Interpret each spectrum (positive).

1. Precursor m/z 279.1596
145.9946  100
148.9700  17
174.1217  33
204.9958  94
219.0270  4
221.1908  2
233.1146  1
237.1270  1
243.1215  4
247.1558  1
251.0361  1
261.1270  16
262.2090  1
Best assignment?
Tentative composition C16H23O4+. This scan alone may not settle the call. Some main peaks are unassigned, so the spectrum may be mixed. Retention time: 189 s.

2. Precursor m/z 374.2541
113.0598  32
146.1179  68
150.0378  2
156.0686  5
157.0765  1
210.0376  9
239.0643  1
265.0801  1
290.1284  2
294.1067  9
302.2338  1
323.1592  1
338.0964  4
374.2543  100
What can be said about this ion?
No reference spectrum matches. No confident formula. Retention time: 198 s.

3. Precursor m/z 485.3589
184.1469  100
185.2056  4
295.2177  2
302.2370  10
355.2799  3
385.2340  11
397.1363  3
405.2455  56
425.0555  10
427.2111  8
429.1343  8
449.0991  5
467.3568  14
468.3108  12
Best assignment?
C26H49N2O6+; most likely C26H48N2O6 as [M+H]+. No structure assigned. This scan alone may not settle the call. Retention time: 214 s.
Ranked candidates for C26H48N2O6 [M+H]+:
- CC1(C)CC(OC(=O)CCC(=O)OC2CC(C)(C)N(CCO)C(C)(C)C2)CC(C)(C)N1CCO: 0.40
- CCON1C(C)(C)CC(OC(=O)CCC(=O)OC2CC(C)(C)N(OCC)C(C)(C)C2)CC1(C)C: 0.04
- none of these: 0.56
Peak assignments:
- 385.2340 = C19H33N2O6+

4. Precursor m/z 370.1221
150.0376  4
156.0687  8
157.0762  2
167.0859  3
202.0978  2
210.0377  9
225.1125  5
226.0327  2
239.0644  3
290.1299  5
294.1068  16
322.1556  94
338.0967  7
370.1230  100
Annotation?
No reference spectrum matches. Ranked ion formulas (unconfirmed): C19H20N3O3S+ 0.81. The first would be C19H19N3O3S as [M+H]+. If C19H20N3O3S+: main product ions: 338.0967 C18H16N3O2S+, 322.1556 C19H20N3O2+, 294.1068 C17H16N3S+, 290.1299 C18H16N3O+, 210.0377 C13H8NS+, 150.0376 C8H8NS+. Retention time: 202 s.

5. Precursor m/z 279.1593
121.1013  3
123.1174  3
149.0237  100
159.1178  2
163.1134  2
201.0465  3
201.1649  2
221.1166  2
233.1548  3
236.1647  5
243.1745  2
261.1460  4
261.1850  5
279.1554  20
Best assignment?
C16H23O4+; most likely C16H22O4 as [M+H]+. No structure assigned. Class: Benzene and substituted derivatives. Retention time: 206 s.
Ranked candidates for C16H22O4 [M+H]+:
- Dibutyl phthalate, CCCCOC(=O)c1ccccc1C(=O)OCCCC: 0.30
- MEHP, CCCCC(CC)COC(=O)c1ccccc1C(=O)O: 0.17
- Diisobutyl phthalate, CC(C)COC(=O)c1ccccc1C(=O)OCC(C)C: 0.13
- Octyl hydrogen phthalate, CCCCCCCCOC(=O)c1ccccc1C(=O)O: 0.06
- none of these: 0.34
Peak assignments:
- 149.0237 = C8H5O3+

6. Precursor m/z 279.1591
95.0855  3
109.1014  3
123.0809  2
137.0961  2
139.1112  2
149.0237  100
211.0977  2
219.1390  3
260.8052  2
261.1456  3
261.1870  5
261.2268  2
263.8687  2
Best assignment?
Tentatively Dibutyl phthalate, CCCCOC(=O)c1ccccc1C(=O)OCCCC or a related isomer (C16H22O4, [M+H]+). Class: Benzene and substituted derivatives. Retention time: 216 s.
Ranked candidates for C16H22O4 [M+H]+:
- Dibutyl phthalate, CCCCOC(=O)c1ccccc1C(=O)OCCCC: 0.51
- Diisobutyl phthalate, CC(C)COC(=O)c1ccccc1C(=O)OCC(C)C: 0.07
- MEHP, CCCCC(CC)COC(=O)c1ccccc1C(=O)O: 0.05
- none of these: 0.37
Peak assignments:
- 149.0237 = C8H5O3+

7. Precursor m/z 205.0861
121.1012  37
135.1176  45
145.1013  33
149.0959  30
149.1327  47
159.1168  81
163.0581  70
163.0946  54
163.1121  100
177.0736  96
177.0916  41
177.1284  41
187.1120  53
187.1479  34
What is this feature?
Tentative composition C12H13O3+. This scan alone may not settle the call. Retention time: 223 s.

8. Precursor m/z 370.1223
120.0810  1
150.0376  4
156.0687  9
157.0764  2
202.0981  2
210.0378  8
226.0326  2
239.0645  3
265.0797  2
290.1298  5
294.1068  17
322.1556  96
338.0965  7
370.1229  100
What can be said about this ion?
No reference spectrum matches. Ranked ion formulas (unconfirmed): C19H20N3O3S+ 0.82. The first would be C19H19N3O3S as [M+H]+. If C19H20N3O3S+: peaks explained: 338.0965 C18H16N3O2S+, 322.1556 C19H20N3O2+, 294.1068 C17H16N3S+, 290.1298 C18H16N3O+, 210.0378 C13H8NS+, 150.0376 C8H8NS+. Retention time: 195 s.

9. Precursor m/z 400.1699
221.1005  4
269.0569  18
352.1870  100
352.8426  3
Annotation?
Tentative composition C21H26N3O3S+. This scan alone may not settle the call. Retention time: 175 s.

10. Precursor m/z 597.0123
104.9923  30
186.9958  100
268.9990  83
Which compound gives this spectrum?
Probably not a sample metabolite as such: salt cluster ion, C14H21O14Na8+. Retention time: 163 s.

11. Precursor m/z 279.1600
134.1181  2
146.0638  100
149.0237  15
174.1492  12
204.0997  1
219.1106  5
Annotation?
Tentative composition C16H23O4+. This scan alone may not settle the call. Retention time: 179 s.

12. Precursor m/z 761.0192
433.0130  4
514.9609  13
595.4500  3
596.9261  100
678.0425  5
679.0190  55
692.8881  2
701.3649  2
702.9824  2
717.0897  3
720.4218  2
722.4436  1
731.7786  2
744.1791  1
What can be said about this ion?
Probably not a sample metabolite as such: salt cluster ion, C18H27O18Na10+. This scan alone may not settle the call. Retention time: 168 s.

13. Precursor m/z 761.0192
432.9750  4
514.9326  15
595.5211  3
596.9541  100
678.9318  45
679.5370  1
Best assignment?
Probably not a sample metabolite as such: salt cluster ion, C18H27O18Na10+. This scan alone may not settle the call. Retention time: 159 s.

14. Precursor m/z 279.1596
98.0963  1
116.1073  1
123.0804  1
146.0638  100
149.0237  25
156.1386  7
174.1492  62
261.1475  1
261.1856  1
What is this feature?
Ion formula C16H23O4+; adduct and structure open. This scan alone may not settle the call. Some main peaks are unassigned, so the spectrum may be mixed. Retention time: 189 s.

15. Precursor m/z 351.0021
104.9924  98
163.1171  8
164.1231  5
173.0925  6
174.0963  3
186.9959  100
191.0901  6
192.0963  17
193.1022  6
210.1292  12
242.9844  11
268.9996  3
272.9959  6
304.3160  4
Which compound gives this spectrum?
Probably not a sample metabolite as such: salt cluster ion, C8H12O8Na5+. This scan alone may not settle the call. Retention time: 166 s.

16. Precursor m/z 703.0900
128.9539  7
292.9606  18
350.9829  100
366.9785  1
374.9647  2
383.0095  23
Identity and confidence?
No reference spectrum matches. Ranked ion formulas (unconfirmed): C21H29N4O19P2+ 0.36. Retention time: 164 s.

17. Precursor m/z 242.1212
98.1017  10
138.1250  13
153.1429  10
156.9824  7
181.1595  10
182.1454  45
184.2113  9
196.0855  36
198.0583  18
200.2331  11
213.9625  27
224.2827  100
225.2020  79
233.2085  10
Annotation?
Tentative composition C12H20NO2S+. This scan alone may not settle the call. Some main peaks are unassigned, so the spectrum may be mixed. Retention time: 124 s.

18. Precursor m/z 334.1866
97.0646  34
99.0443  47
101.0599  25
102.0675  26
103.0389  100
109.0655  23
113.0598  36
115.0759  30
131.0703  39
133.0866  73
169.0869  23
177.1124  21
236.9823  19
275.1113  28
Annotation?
Tentative composition C15H28NO7+. The call may need more than this one scan. Retention time: 130 s.
Peak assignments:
- 275.1113 = C12H19O7+ loss of C3H9N
- 177.1124 = C8H17O4+
- 169.0869 = C9H13O3+
- 133.0866 = C6H13O3+
- 131.0703 = C6H11O3+
- 115.0759 = C6H11O2+
- 113.0598 = C6H9O2+
- 109.0655 = C7H9O+
- 103.0389 = C4H7O3+
- 101.0599 = C5H9O2+
- 99.0443 = C5H7O2+
- 97.0646 = C6H9O+

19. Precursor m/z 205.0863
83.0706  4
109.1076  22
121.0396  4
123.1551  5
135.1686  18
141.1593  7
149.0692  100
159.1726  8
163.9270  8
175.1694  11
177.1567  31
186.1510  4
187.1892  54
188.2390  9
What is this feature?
Tentative composition C12H13O3+. This scan alone may not settle the call. Some main peaks are unassigned, so the spectrum may be mixed. Retention time: 209 s.

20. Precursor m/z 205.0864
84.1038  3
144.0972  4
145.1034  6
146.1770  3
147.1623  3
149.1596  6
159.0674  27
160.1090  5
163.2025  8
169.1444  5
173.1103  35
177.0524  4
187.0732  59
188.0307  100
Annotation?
Ion formula C12H13O3+; adduct and structure open. This scan alone may not settle the call. Some main peaks are unassigned, so the spectrum may be mixed. Retention time: 134 s.

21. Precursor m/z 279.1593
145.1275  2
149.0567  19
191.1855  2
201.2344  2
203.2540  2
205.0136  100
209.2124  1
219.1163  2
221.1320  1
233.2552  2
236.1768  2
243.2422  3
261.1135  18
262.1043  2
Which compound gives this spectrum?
Ion formula C16H23O4+; adduct and structure open. This scan alone may not settle the call. Some main peaks are unassigned, so the spectrum may be mixed. Retention time: 207 s.

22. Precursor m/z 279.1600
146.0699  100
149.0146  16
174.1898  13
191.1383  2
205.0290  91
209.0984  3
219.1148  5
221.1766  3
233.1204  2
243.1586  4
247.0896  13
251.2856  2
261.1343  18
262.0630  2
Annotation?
Tentative composition C16H23O4+. This scan alone may not settle the call. Some main peaks are unassigned, so the spectrum may be mixed. Retention time: 179 s.

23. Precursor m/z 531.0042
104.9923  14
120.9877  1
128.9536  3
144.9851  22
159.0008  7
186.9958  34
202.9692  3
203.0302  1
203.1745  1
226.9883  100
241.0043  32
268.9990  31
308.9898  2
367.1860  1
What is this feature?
Reads as inorganic or metal-containing ion. This scan alone may not settle the call. Retention time: 165 s.

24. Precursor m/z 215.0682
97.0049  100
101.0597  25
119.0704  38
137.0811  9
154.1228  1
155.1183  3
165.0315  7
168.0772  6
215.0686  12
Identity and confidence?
Tentative composition C6H16O6P+. Class: Organic phosphonic acids and derivatives. Retention time: 140 s.
Peak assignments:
- 215.0686 = C6H16O6P+ precursor
- 165.0315 = C5H10O4P+ loss of CH6O2
- 119.0704 = C5H11O3+ loss of CH5O3P
- 101.0597 = C5H9O2+
- 97.0049 = CH6O3P+

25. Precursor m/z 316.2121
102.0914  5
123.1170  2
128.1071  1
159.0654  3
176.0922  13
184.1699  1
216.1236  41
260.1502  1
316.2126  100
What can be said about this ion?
[M+H]+ of C16H29NO5; best candidate, uncertain: COC(=O)CCC(=O)OCCN1C(C)(C)CC(O)CC1(C)C. Retention time: 190 s.
Ranked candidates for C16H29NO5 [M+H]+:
- COC(=O)CCC(=O)OCCN1C(C)(C)CC(O)CC1(C)C: 0.64
- C=C(CC(=O)OC)OOCCN1C(C)(C)CC(O)CC1(C)C: 0.06
- COC(=O)CCC(=O)OCCN1C(C)(C)CCC(O)C1(C)C: 0.03
- none of these: 0.27
Peak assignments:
- 316.2126 = C16H30NO5+ precursor
- 216.1236 = C10H18NO4+
- 176.0922 = C7H14NO4+
- 159.0654 = C7H11O4+
- 123.1170 = C9H15+
- 102.0914 = C5H12NO+

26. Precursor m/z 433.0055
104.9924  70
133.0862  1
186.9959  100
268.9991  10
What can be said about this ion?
Probably not a sample metabolite as such: salt cluster ion, C10H15O10Na6+. Retention time: 152 s.

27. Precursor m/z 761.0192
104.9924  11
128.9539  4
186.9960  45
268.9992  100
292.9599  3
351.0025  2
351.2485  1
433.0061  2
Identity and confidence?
Probably not a sample metabolite as such: salt cluster ion, C18H27O18Na10+. Retention time: 168 s.

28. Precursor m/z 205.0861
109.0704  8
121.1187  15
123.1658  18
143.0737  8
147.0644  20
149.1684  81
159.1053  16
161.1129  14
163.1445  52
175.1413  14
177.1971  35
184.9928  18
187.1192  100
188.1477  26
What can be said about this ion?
Tentative composition C12H13O3+. This scan alone may not settle the call. Some main peaks are unassigned, so the spectrum may be mixed. Retention time: 224 s.

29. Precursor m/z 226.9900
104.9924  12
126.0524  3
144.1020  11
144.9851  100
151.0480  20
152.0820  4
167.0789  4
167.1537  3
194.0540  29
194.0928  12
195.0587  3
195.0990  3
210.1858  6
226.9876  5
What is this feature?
Probably not a sample metabolite as such: salt cluster ion, C4H7O5Na4+. This scan alone may not settle the call. Retention time: 167 s.

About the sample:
MS platform: LTQ Velos ETD
Preparation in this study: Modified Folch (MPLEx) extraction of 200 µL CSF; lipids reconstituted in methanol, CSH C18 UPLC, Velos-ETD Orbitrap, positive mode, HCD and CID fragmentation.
Method: lipidomics LC-MS/MS positive mode
Run type: pooled QC
Dataset: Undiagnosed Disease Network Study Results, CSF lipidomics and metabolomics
